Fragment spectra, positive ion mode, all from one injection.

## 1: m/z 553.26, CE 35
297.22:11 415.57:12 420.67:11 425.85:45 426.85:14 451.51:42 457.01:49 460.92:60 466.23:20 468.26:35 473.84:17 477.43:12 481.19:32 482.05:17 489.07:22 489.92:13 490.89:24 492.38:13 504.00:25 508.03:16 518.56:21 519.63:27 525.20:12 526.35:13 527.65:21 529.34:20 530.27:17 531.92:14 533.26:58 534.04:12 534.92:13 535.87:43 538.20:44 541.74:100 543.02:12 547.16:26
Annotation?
Reads as multiply charged ion. Another ion of the same compound would help confirm this. RT = 4.9 min

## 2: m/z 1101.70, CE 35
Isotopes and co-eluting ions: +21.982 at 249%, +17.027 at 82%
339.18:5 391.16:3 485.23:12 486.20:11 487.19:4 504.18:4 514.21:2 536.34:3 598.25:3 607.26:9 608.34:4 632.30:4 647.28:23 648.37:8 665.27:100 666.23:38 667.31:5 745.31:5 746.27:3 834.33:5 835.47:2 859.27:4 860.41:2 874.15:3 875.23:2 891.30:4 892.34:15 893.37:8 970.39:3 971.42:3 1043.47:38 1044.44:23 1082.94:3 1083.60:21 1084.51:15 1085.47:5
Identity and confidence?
[M+H]+ of C60H92N8O11; a weak lead is Aureobasidin A, CCC(C)C1NC(=O)C2CCCN2C(=O)C(Cc2ccccc2)N(C)C(=O)C(Cc2ccccc2)NC(=O)C(C(C)C)N(C)C(=O)C(C(C)CC)OC(=O)C(C(C)(C)O)N(C)C(=O)C(CC(C)C)NC(=O)C(C(C)C)N(C)C1=O or something close to it. A better scan would help confirm this. RT = 9.3 min.
Structure candidates for C60H92N8O11 [M+H]+, most likely first: 52% Aureobasidin A, CCC(C)C1NC(=O)C2CCCN2C(=O)C(Cc2ccccc2)N(C)C(=O)C(Cc2ccccc2)NC(=O)C(C(C)C)N(C)C(=O)C(C(C)CC)OC(=O)C(C(C)(C)O)N(C)C(=O)C(CC(C)C)NC(=O)C(C(C)C)N(C)C1=O; 48% other

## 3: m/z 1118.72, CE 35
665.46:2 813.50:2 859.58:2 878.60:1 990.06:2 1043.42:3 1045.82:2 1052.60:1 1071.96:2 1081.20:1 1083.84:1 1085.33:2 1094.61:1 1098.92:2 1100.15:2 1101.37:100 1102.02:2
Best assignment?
Ion formula probably C60H96N9O11+. Another ion of the same compound would help confirm this. The spectrum may be mixed. RT = 9.3 min

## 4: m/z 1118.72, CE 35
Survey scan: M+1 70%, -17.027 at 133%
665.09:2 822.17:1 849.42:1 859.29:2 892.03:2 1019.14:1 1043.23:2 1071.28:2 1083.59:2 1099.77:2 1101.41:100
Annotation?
Ion formula probably C60H96N9O11+. Another ion of the same compound would help confirm this. RT = 12.4 min

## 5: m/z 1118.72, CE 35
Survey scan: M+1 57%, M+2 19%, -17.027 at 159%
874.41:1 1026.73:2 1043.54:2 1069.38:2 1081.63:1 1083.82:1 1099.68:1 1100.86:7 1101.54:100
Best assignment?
Ion formula probably C60H96N9O11+. Another ion of the same compound would help confirm this. RT = 13.7 min

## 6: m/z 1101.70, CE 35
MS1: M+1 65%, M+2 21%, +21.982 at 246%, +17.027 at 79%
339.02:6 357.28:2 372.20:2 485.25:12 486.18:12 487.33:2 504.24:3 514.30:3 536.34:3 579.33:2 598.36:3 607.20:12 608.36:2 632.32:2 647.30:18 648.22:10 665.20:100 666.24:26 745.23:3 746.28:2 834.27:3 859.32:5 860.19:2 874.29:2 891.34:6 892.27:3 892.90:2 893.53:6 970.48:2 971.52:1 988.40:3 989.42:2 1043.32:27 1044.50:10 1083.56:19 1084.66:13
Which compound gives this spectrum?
[M+H]+ of C60H92N8O11; a weak lead is Aureobasidin A, CCC(C)C1NC(=O)C2CCCN2C(=O)C(Cc2ccccc2)N(C)C(=O)C(Cc2ccccc2)NC(=O)C(C(C)C)N(C)C(=O)C(C(C)CC)OC(=O)C(C(C)(C)O)N(C)C(=O)C(CC(C)C)NC(=O)C(C(C)C)N(C)C1=O or something close to it. A better scan would help confirm this. RT = 14.0 min.
Structure candidates for C60H92N8O11 [M+H]+, most likely first: 52% Aureobasidin A, CCC(C)C1NC(=O)C2CCCN2C(=O)C(Cc2ccccc2)N(C)C(=O)C(Cc2ccccc2)NC(=O)C(C(C)C)N(C)C(=O)C(C(C)CC)OC(=O)C(C(C)(C)O)N(C)C(=O)C(CC(C)C)NC(=O)C(C(C)C)N(C)C1=O; 5% CCC(C)C1OC(=O)C(C(C)(C)O)N(C)C(=O)C(CC(C)C)NC(=O)C(C(C)C)N(C)C(=O)C(CC(C)C)NC(=O)C2CCCN2C(=O)C(Cc2ccccc2)N(C)C(=O)C(Cc2ccccc2)NC(=O)C(C(C)C)N(C)C1=O; 4% CCC(C)C1N=C(O)C2CCCN2C(=O)C(C(O)c2ccccc2)N(C)C(=O)C(Cc2ccccc2)N=C(O)C(C(C)C)N(C)C(=O)C(C(C)CC)OC(=O)C(C(C)C)N(C)C(=O)C(CC(C)C)N=C(O)C(C(C)C)N(C)C1=O; 3% CCC(C)C1NC(=O)C2CCCN2C(=O)C(Cc2ccccc2)N(C)C(=O)C(Cc2ccccc2)NC(=O)C(C(C)C)N(C)C(=O)C(C(C)CC)OC(=O)C(C(O)CC)N(C)C(=O)C(CC(C)C)NC(=O)C(C(C)C)N(C)C1=O; 36% other

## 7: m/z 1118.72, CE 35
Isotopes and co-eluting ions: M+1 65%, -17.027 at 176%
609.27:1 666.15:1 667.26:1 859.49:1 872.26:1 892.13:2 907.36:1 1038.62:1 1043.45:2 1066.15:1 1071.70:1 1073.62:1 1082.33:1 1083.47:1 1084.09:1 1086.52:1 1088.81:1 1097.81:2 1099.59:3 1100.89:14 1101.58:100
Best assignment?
Ion formula probably C60H96N9O11+. Another ion of the same compound would help confirm this. RT = 18.2 min

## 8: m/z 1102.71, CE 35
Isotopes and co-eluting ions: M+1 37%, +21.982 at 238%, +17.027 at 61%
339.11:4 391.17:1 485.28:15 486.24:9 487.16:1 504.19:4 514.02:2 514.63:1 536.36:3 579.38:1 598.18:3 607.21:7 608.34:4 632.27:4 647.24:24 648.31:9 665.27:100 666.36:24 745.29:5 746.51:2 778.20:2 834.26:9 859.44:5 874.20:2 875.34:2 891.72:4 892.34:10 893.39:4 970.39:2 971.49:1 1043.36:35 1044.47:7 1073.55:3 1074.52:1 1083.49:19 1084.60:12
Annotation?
[M+H]+ of C60H92N8O11; a weak lead is Aureobasidin A, CCC(C)C1NC(=O)C2CCCN2C(=O)C(Cc2ccccc2)N(C)C(=O)C(Cc2ccccc2)NC(=O)C(C(C)C)N(C)C(=O)C(C(C)CC)OC(=O)C(C(C)(C)O)N(C)C(=O)C(CC(C)C)NC(=O)C(C(C)C)N(C)C1=O or something close to it. The selected precursor is its M+1 isotope peak. RT = 19.7 min

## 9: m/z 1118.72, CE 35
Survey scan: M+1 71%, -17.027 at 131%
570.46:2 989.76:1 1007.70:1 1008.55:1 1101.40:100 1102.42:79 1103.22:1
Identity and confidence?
Ion formula probably C60H96N9O11+. Another ion of the same compound would help confirm this. RT = 19.9 min

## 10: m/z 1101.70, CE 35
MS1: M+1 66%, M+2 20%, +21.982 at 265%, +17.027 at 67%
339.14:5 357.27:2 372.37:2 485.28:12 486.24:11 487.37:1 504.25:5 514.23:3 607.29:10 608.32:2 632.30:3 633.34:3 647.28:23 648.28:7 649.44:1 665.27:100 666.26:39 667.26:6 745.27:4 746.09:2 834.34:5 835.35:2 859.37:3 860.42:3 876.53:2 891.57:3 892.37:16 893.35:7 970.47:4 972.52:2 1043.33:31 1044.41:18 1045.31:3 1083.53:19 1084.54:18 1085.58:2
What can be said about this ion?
[M+H]+ of C60H92N8O11; a weak lead is Aureobasidin A, CCC(C)C1NC(=O)C2CCCN2C(=O)C(Cc2ccccc2)N(C)C(=O)C(Cc2ccccc2)NC(=O)C(C(C)C)N(C)C(=O)C(C(C)CC)OC(=O)C(C(C)(C)O)N(C)C(=O)C(CC(C)C)NC(=O)C(C(C)C)N(C)C1=O or something close to it. A better scan would help confirm this. RT = 20.5 min.
Structure candidates for C60H92N8O11 [M+H]+, most likely first: 52% Aureobasidin A, CCC(C)C1NC(=O)C2CCCN2C(=O)C(Cc2ccccc2)N(C)C(=O)C(Cc2ccccc2)NC(=O)C(C(C)C)N(C)C(=O)C(C(C)CC)OC(=O)C(C(C)(C)O)N(C)C(=O)C(CC(C)C)NC(=O)C(C(C)C)N(C)C1=O; 3% CCC(C)C1OC(=O)C(C(C)(C)O)N(C)C(=O)C(CC(C)C)NC(=O)C(C(C)C)N(C)C(=O)C(CC(C)C)NC(=O)C2CCCN2C(=O)C(Cc2ccccc2)N(C)C(=O)C(Cc2ccccc2)NC(=O)C(C(C)C)N(C)C1=O; 45% other

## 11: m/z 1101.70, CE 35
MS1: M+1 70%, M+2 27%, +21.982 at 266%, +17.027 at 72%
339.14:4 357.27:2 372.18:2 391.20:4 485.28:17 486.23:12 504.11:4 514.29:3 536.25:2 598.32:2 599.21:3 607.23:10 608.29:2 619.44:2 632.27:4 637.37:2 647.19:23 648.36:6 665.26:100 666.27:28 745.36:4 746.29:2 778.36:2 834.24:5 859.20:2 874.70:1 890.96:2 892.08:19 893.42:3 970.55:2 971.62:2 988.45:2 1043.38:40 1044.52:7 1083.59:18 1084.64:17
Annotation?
[M+H]+ of C60H92N8O11; a weak lead is Aureobasidin A, CCC(C)C1NC(=O)C2CCCN2C(=O)C(Cc2ccccc2)N(C)C(=O)C(Cc2ccccc2)NC(=O)C(C(C)C)N(C)C(=O)C(C(C)CC)OC(=O)C(C(C)(C)O)N(C)C(=O)C(CC(C)C)NC(=O)C(C(C)C)N(C)C1=O or something close to it. A better scan would help confirm this. RT = 20.9 min.
Structure candidates for C60H92N8O11 [M+H]+, most likely first: 58% Aureobasidin A, CCC(C)C1NC(=O)C2CCCN2C(=O)C(Cc2ccccc2)N(C)C(=O)C(Cc2ccccc2)NC(=O)C(C(C)C)N(C)C(=O)C(C(C)CC)OC(=O)C(C(C)(C)O)N(C)C(=O)C(CC(C)C)NC(=O)C(C(C)C)N(C)C1=O; 6% CCC(C)C1OC(=O)C(C(C)(C)O)N(C)C(=O)C(CC(C)C)NC(=O)C(C(C)C)N(C)C(=O)C(CC(C)C)NC(=O)C2CCCN2C(=O)C(Cc2ccccc2)N(C)C(=O)C(Cc2ccccc2)NC(=O)C(C(C)C)N(C)C1=O; 6% CCC(C)C1N=C(O)C2CCCN2C(=O)C(C(O)c2ccccc2)N(C)C(=O)C(Cc2ccccc2)N=C(O)C(C(C)C)N(C)C(=O)C(C(C)CC)OC(=O)C(C(C)C)N(C)C(=O)C(CC(C)C)N=C(O)C(C(C)C)N(C)C1=O; 30% other

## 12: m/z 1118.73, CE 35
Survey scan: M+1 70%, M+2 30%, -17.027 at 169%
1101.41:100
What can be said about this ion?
Ion formula probably C60H96N9O11+. Another ion of the same compound would help confirm this. RT = 21.6 min

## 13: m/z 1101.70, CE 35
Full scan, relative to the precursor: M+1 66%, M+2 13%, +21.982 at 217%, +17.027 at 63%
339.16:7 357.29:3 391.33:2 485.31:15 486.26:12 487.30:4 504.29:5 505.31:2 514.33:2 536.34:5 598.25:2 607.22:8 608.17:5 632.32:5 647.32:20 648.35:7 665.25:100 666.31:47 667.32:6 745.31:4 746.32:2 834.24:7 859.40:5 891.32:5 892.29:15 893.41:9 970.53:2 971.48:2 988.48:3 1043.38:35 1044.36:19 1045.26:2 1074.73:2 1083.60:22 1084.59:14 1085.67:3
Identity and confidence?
[M+H]+ of C60H92N8O11; a weak lead is Aureobasidin A, CCC(C)C1NC(=O)C2CCCN2C(=O)C(Cc2ccccc2)N(C)C(=O)C(Cc2ccccc2)NC(=O)C(C(C)C)N(C)C(=O)C(C(C)CC)OC(=O)C(C(C)(C)O)N(C)C(=O)C(CC(C)C)NC(=O)C(C(C)C)N(C)C1=O or something close to it. A better scan would help confirm this. RT = 22.5 min.
Structure candidates for C60H92N8O11 [M+H]+, most likely first: 52% Aureobasidin A, CCC(C)C1NC(=O)C2CCCN2C(=O)C(Cc2ccccc2)N(C)C(=O)C(Cc2ccccc2)NC(=O)C(C(C)C)N(C)C(=O)C(C(C)CC)OC(=O)C(C(C)(C)O)N(C)C(=O)C(CC(C)C)NC(=O)C(C(C)C)N(C)C1=O; 5% CCC(C)C1N=C(O)C2CCCN2C(=O)C(C(O)c2ccccc2)N(C)C(=O)C(Cc2ccccc2)N=C(O)C(C(C)C)N(C)C(=O)C(C(C)CC)OC(=O)C(C(C)C)N(C)C(=O)C(CC(C)C)N=C(O)C(C(C)C)N(C)C1=O; 3% CCC(C)C1OC(=O)C(C(C)(C)O)N(C)C(=O)C(CC(C)C)NC(=O)C(C(C)C)N(C)C(=O)C(CC(C)C)NC(=O)C2CCCN2C(=O)C(Cc2ccccc2)N(C)C(=O)C(Cc2ccccc2)NC(=O)C(C(C)C)N(C)C1=O; 40% other

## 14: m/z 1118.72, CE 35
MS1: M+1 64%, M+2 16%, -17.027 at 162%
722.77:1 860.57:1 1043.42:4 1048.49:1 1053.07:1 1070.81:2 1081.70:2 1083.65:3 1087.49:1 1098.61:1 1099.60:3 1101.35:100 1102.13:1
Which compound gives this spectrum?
Ion formula probably C60H96N9O11+. Another ion of the same compound would help confirm this. RT = 22.8 min

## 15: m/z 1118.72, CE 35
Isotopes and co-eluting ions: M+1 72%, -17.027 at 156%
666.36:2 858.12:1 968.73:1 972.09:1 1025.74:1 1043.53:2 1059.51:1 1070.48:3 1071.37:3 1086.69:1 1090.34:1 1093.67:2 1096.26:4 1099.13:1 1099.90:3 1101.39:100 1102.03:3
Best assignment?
Ion formula probably C60H96N9O11+. Another ion of the same compound would help confirm this. RT = 25.8 min

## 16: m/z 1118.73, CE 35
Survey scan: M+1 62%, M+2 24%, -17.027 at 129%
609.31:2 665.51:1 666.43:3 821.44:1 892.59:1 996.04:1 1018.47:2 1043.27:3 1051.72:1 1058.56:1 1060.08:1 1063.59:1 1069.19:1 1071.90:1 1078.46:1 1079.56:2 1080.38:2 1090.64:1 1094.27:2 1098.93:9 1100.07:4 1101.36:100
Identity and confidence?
Ion formula probably C60H96N9O11+. Another ion of the same compound would help confirm this. RT = 26.0 min

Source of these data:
Instrument: LTQ-FT (Thermo Fisher Scientific)
This injection: a blank or control run
Dataset: Arabidopsis thaliana leaf metabolite analysis
Repository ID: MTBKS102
